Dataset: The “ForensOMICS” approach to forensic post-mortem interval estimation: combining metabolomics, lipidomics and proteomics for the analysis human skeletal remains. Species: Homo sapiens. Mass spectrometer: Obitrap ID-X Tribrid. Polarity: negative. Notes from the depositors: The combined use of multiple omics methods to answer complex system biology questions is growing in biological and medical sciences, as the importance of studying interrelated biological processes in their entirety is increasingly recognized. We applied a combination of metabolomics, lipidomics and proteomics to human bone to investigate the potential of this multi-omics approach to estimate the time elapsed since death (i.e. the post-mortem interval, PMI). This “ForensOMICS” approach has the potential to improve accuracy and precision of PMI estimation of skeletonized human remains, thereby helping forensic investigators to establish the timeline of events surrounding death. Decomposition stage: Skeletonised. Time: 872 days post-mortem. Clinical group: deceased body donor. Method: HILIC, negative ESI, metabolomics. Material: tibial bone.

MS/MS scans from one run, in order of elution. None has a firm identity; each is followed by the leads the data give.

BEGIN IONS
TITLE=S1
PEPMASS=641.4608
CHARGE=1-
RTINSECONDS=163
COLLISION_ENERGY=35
125.096 74 C8H13O-
159.102 26 C8H15O3-
187.096 24 C9H15O4-
255.232 51 C16H31O2-
403.232 23 C20H35O8-
463.272 17
499.362 38 C28H51O7- loss of C8H14O2
505.319 13
595.369 14
641.461 100 precursor
END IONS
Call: Ion formula probably C36H65O9-.

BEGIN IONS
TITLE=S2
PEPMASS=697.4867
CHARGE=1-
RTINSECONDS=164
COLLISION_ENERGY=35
125.096 33 C8H13O-
187.096 20 C9H15O4-
243.122 6 C12H19O5-
255.232 4 C16H31O2-
261.132 7 C12H21O6-
283.262 23 C18H35O2-
431.226 8 C21H35O9-
527.392 7 C30H55O7- loss of C9H14O3
651.446 4 C37H63O9- loss of C2H6O
697.486 100 precursor
END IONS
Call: Ion formula probably C39H69O10-.

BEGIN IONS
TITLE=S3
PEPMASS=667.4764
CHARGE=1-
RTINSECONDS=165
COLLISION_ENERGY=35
97.065 7 C6H9O-
125.096 70 C8H13O-
159.102 26 C8H15O3-
187.097 27 C9H15O4-
243.123 9 C12H19O5-
261.133 14 C12H21O6-
281.247 54 C18H33O2-
403.232 21 C20H35O8-
525.379 35 C30H53O7- loss of C8H14O2
667.477 100 precursor
END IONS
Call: Ion formula probably C38H67O9-.

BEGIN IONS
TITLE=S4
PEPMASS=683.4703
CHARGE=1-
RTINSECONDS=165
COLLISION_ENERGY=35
125.096 79 C8H13O-
157.086 39 C8H13O3-
187.096 26 C9H15O4-
252.720 24
253.216 31 C16H29O2-
281.247 56 C18H33O2-
401.216 27 C20H33O8-
505.319 100
637.416 79
683.471 75 precursor
END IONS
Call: Ion formula probably C38H67O10-. Another ion of the same compound would help confirm this.

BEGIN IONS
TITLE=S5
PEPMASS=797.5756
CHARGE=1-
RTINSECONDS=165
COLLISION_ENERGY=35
111.081 16 C7H11O-
171.101 2 C9H15O3-
173.081 8 C8H13O4-
229.107 3 C11H17O5-
247.116 4 C11H19O6-
255.231 18 C16H31O2-
329.231 9 C18H33O5-
485.346 3 C27H49O7-
559.347 5 C29H51O10-
797.575 100 precursor
END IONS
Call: Ion formula probably C45H81O11-.

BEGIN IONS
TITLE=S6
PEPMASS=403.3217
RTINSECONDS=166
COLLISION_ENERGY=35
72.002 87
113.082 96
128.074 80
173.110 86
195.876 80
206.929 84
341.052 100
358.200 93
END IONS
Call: Ion formula probably C26H43O3-. Another ion of the same compound would help confirm this. Some main peaks are unassigned, so the spectrum may be mixed. The spectrum may be mixed.

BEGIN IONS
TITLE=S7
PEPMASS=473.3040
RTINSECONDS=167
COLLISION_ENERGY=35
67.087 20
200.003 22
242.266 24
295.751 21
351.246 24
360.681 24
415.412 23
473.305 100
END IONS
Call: Composition C32H41O3-; not identified further. This scan alone may not settle the call. Some main peaks are unassigned, so the spectrum may be mixed.

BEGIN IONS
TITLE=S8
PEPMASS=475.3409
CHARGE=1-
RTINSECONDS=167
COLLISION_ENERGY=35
68.017 4
137.060 6 C8H9O2-
165.055 51 C9H9O3-
209.045 14 C10H9O5-
278.104 4
303.907 4
330.075 5
342.251 4
464.714 5
475.341 100 precursor
END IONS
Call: Ion formula probably C29H47O5-. This scan alone may not settle the call.
